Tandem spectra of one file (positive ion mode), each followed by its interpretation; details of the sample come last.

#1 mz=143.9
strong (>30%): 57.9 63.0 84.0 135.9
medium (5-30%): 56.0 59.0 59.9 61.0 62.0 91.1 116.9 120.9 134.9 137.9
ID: Likely inorganic or metal-containing ion. Estimated probability 0.80. Retention time: 313 s.

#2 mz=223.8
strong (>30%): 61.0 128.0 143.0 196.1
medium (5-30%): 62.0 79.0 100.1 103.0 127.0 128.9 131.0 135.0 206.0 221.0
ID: Likely inorganic or metal-containing ion. Estimated probability 0.80. Retention time: 2276 s.

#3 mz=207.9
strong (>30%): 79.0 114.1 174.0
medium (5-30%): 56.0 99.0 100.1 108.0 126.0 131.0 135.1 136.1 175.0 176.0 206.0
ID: Likely inorganic or metal-containing ion. This scan alone may not settle the call. Estimated probability 0.78. Retention time: 730 s.

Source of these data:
Source: Brachypodium distachyon
Instrument: TripleTOF 6600
Preparation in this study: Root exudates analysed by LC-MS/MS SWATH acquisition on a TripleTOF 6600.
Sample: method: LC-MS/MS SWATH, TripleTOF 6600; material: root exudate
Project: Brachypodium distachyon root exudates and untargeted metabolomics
Keywords: Untargeted metabolomics
MassIVE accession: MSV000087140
